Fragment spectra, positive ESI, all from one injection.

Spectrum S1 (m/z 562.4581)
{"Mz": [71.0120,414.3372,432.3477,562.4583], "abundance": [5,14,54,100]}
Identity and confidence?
C33H60N3O4+; most likely C33H59N3O4 as [M+H]+. No structure assigned. (p = 0.72). Eluted at 4.1 min.
Fragment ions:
m/z 71.0120 C3H3O2+
m/z 414.3372 C27H44NO2+
m/z 432.3477 C27H46NO3+
m/z 562.4583 C33H60N3O4+ (precursor)
Possible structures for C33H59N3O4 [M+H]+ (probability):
CC(=O)NCCCCNCCCNC(=O)CCC(C)C1CCC2C3CC(O)C4CC(O)CCC4(C)C3CCC12C: 0.43
CC(=O)NCCCCNCCCNC(=O)CCC(C)C1CCC2C3CCC4CC(O)CCC4(C)C3CC(O)C12C: 0.19
N-acetyl-spermidine-CDCA, CC(=O)NCCCCNCCCNC(=O)CCC(C)C1CCC2C3C(O)CC4CC(O)CCC4(C)C3CCC12C: 0.04
something else: 0.34

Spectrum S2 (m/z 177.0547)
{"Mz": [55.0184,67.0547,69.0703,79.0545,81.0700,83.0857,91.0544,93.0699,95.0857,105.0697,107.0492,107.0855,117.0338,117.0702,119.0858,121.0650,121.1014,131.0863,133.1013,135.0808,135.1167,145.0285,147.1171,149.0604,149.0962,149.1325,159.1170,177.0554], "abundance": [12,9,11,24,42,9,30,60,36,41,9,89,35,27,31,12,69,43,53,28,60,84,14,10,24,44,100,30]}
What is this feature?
Best ion formula, uncertain: C10H9O3+. Eluted at 4.5 min.

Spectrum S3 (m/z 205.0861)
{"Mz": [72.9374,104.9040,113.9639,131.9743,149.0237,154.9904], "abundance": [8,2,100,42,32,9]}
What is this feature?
Composition C12H13O3+; not identified further. A better scan would help confirm this. Some main peaks are unassigned, so the spectrum may be mixed. Eluted at 6.8 min.

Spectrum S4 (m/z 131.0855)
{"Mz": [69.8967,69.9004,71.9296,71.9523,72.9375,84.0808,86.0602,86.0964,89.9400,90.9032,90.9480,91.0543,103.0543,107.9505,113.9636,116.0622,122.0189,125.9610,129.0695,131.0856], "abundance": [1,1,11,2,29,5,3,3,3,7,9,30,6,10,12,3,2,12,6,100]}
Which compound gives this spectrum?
Mass differences fit C2H4 to 103.0543. By mass alone: 129.0695 C10H9+, 103.0543 C8H7+, 91.0543 C7H7+. Commonly read as 91.0543 (benzyl or tropylium), though other structures fit. Eluted at 2.7 min.

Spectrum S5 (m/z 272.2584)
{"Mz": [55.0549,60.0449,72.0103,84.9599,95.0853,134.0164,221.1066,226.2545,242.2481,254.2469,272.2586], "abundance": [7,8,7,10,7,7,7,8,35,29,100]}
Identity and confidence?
Composition C16H34NO2+; not identified further. Eluted at 5.6 min.

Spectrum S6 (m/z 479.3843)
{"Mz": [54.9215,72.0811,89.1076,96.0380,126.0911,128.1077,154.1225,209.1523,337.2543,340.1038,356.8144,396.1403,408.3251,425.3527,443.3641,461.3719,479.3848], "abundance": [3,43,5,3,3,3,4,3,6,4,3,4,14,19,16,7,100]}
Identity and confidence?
[M+H]+ of C28H50N2O4; probably Putrescine-CA, CC(CCC(=O)NCCCCN)C1CCC2C3C(O)CC4CC(O)CCC4(C)C3CC(O)C12C or a near isomer. Likely class: Steroids and steroid derivatives. (p = 0.90). Eluted at 4.1 min.
Fragment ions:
m/z 72.0811 C4H10N+
m/z 89.1076 C4H13N2+
m/z 126.0911 C7H12NO+
m/z 128.1077 C7H14NO+
m/z 154.1225 C9H16NO+
m/z 408.3251 C28H42NO+ (H9NO3 lost)
m/z 425.3527 C28H45N2O+ (3 H2O lost)
m/z 443.3641 C28H47N2O2+ (2 H2O lost)
m/z 479.3848 C28H51N2O4+ (precursor)
Possible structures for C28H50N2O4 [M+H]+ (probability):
Putrescine-CA, CC(CCC(=O)NCCCCN)C1CCC2C3C(O)CC4CC(O)CCC4(C)C3CC(O)C12C: 0.24
CC(CCC(=O)NCCCCN)C1C(O)CC2C3C(O)CC4CC(O)CCC4(C)C3CCC21C (in silico): 0.06
something else: 0.70

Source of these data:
Sample origin: Mus musculus
Acquired on: Q Exactive
Preparation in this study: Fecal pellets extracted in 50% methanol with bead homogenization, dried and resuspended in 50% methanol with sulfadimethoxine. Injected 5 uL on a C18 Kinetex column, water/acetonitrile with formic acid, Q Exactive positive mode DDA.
Material: feces
Strain: C57BL/6N
Setting: normal light:dark cycle
Latitude and longitude as deposited: 40.10 N, 107.25 W
Treatment: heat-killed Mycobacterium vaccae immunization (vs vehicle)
Time: day 62
Method: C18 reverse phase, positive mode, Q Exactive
Social defeat: SHC
Title: ONR Primary - Stool
